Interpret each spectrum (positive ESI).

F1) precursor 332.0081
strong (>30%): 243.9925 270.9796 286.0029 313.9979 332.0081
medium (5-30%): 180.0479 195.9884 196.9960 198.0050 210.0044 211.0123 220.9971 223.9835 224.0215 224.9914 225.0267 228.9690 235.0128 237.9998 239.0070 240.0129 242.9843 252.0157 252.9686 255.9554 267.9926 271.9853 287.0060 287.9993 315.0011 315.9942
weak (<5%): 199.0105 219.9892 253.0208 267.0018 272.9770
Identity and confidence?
Mass differences fit H2O to 313.9979, CH2O2 to 286.0029, CH2O2 + H2O to 267.9926. Formula: undetermined. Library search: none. tR 6.1 min.

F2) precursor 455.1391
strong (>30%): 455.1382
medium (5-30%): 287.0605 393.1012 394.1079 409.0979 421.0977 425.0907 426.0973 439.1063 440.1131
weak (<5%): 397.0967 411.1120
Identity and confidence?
Mass differences fit C2H6O to 409.0979. Candidate ion formulas, none certain: C17H27O14+ (100% of fragment height). If right, neutral C17H26O14, [M+H]+. Under C17H27O14+: fragment formulas: 439.1063 C16H23O14+, 425.0907 C15H21O14+, 421.0977 C16H21O13+, 411.1120 C15H23O13+, 409.0979 C15H21O13+, 397.0967 C14H21O13+, 393.1012 C15H21O12+, 287.0605 C8H15O11+. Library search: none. tR 6.4 min.

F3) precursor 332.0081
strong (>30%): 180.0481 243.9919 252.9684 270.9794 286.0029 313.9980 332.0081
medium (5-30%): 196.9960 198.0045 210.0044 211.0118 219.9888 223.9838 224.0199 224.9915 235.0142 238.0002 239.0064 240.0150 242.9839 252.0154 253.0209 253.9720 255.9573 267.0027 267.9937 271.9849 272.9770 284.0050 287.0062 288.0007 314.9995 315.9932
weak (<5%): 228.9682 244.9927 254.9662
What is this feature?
Mass differences fit H2O to 313.9980, CH2O2 to 286.0029. Formula: undetermined. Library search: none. tR 6.1 min.

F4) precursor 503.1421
strong (>30%): 181.0865 [C10H13O3+] 317.0532 503.1414 [C23H27N4O5S2+ (precursor)]
medium (5-30%): 232.0976 254.0422 302.0301 [C15H12NO2S2+] 318.0552 367.1217 [C19H19N4O2S+] 381.1456 413.1270 [C20H21N4O4S+ (loss of C3H6OS)] 427.1439 428.1513 475.1461 [C22H27N4O4S2+ (loss of CO)]
weak (<5%): 86.0959 182.0910 286.0012 291.1469 307.0696 [C17H11N2O4+] 319.0487 [C13H11N4O4S+] 395.1714 414.1327 429.1525 445.0987 [C20H21N4O4S2+ (loss of C3H6O)] 459.1157 [C21H23N4O4S2+ (loss of C2H4O)] 485.1316 [C23H25N4O4S2+ (loss of H2O)]
Best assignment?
C23H27N4O5S2+; most likely C23H26N4O5S2 as [M+H]+. No structure assigned. tR 6.5 min.

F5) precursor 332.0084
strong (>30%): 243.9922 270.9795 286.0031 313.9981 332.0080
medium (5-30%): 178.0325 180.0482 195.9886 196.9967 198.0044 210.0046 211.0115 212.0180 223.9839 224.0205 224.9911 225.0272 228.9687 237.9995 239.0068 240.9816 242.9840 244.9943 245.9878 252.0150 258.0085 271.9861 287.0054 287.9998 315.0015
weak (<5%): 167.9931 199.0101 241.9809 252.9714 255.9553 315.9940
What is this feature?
Mass differences fit H2O to 313.9981, CH2O2 to 286.0031. Formula: undetermined. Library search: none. tR 6.4 min.

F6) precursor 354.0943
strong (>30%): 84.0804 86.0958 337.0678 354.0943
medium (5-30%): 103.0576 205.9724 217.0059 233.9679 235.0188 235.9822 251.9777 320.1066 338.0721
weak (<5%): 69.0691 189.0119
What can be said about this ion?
Mass differences fit NH3 to 337.0678, H2S to 320.1066. Candidate ion formulas, none certain: C15H20N3O3S2+ (86% of fragment height). Under C15H20N3O3S2+: fragments: 337.0678 C15H17N2O3S2+, 320.1066 C15H18N3O3S+, 251.9777 C10H6NO3S2+, 235.9822 C10H6NO2S2+, 235.0188 C7H11N2O3S2+, 189.0119 C9H5N2OS+, 103.0576 C5H11S+, 86.0958 C5H12N+, 84.0804 C5H10N+, 69.0691 C5H9+. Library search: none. tR 5.5 min.

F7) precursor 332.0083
strong (>30%): 243.9919 [C9H7KN3OS+ (loss of C3H4O3)] 252.9691 270.9794 [C10H6KN3O2S+•] 286.0028 [C11H9KN3O2S+ (loss of CH2O2)] 313.9974 [C12H9KN3O3S+ (loss of H2O)] 332.0082 [C12H11KN3O4S+ (precursor)]
medium (5-30%): 180.0485 198.0045 210.0043 [C6H7KN2O4+•] 211.0117 [C6H8KN2O4+] 219.9884 223.9828 224.0195 224.9919 235.0132 237.9997 239.0061 240.0140 242.9838 252.0147 [C11H7KN3O2+ (loss of CH4O2S)] 253.0205 253.9718 267.0048 267.9925 [C11H7KN3OS+ (loss of CH2O2 + H2O)] 271.9829 272.9766 287.0055 287.9989 315.0006 315.9951
weak (<5%): 194.0275 199.0094 220.9953 [C7H6KN2O4+] 241.0218 255.9603 284.0048 [C11H7KN3O4+ (loss of CH4S)]
What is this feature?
Best ion formula, uncertain: C12H11KN3O4S+. Another ion of the same compound would help confirm this. tR 6.1 min.

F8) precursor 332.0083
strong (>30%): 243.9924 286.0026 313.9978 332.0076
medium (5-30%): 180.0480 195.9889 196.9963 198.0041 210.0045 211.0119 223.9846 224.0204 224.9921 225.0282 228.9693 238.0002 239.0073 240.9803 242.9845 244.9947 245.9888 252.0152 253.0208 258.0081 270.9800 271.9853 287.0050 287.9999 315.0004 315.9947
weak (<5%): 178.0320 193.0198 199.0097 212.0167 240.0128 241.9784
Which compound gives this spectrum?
Mass differences fit H2O to 313.9978, CH2O2 to 286.0026. Formula: undetermined. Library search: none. tR 6.3 min.

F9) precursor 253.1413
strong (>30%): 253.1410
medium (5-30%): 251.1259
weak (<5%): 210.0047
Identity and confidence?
Best ion formula, uncertain: C12H22NaO4+. tR 5.9 min.

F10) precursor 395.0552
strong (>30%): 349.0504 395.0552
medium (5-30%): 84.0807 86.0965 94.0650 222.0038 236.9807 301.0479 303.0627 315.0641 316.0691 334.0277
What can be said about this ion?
Mass differences fit CH2O2 to 349.0504. Small ions: 94.0650 C6H8N+, 86.0965 C5H12N+, 84.0807 C5H10N+. Formula: undetermined. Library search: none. tR 6.3 min.

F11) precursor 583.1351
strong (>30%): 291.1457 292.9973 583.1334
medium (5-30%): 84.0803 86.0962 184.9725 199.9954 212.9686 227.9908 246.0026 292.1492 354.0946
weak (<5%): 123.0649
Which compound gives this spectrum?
Small ions: 86.0962 C5H12N+, 84.0803 C5H10N+. Formula: undetermined. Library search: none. tR 5.6 min.

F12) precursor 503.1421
strong (>30%): 181.0860 [C10H13O3+] 317.0525 [C14H13N4OS2+] 503.1421 [C23H27N4O5S2+ (precursor)]
medium (5-30%): 232.0967 [C13H14NO3+] 254.0419 [C10H12N3OS2+] 302.0291 [C15H12NO2S2+] 318.0557 367.1222 381.1459 413.1286 427.1446 428.1509 475.1465 [C22H27N4O4S2+ (loss of CO)]
weak (<5%): 182.0895 201.0773 286.0043 303.0332 307.0701 [C17H11N2O4+] 319.0491 [C13H11N4O4S+] 395.1710 [C21H23N4O4+] 398.1017 412.1255 429.1543 445.1013 [C20H21N4O4S2+ (loss of C3H6O)] 459.1149 [C21H23N4O4S2+ (loss of C2H4O)] 460.1231 473.0990 476.1491 485.1317 [C23H25N4O4S2+ (loss of H2O)]
Identity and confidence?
C23H27N4O5S2+; most likely C23H26N4O5S2 as [M+H]+. No structure assigned. tR 6.5 min.

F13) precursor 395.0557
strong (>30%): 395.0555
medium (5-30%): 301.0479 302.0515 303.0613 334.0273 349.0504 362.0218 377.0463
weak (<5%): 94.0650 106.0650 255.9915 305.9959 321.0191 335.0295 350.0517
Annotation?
Mass differences fit CH2O2 to 349.0504. Small ions: 106.0650 C7H8N+, 94.0650 C6H8N+. Formula: undetermined. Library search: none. tR 5.9 min.

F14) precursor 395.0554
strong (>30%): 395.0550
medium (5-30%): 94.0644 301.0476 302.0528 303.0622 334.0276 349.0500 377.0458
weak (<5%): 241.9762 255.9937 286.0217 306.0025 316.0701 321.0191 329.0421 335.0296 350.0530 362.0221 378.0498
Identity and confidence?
Mass differences fit CH2O2 to 349.0500. Small ions: 94.0644 C6H8N+. Formula: undetermined. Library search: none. tR 5.9 min.

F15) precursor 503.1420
strong (>30%): 181.0861 [C10H13O3+] 317.0531 503.1414 [C23H27N4O5S2+ (precursor)]
medium (5-30%): 232.0965 [C13H14NO3+] 254.0419 [C10H12N3OS2+] 302.0299 [C15H12NO2S2+] 318.0551 367.1219 [C19H19N4O2S+] 381.1481 413.1277 427.1439 428.1508 475.1469 [C22H27N4O4S2+ (loss of CO)]
weak (<5%): 86.0960 182.0888 201.0780 291.1453 303.0341 307.0703 [C17H11N2O4+] 319.0490 [C13H11N4O4S+] 395.1704 [C21H23N4O4+] 412.1223 429.1526 445.1018 459.1168 [C21H23N4O4S2+ (loss of C2H4O)] 460.1227 473.0919 476.1510 485.1343
What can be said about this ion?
Best ion formula, uncertain: C23H27N4O5S2+. tR 6.5 min.

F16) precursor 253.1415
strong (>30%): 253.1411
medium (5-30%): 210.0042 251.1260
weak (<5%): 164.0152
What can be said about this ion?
Best ion formula, uncertain: C12H22NaO4+. tR 5.6 min.

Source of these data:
Source: Burkholderia cenocepacia
Instrument: impact II
Genotype: wild type
Medium: synthetic CF sputum medium (SCFM2)
Method: positive mode, impact II
Strain: J2315
Project: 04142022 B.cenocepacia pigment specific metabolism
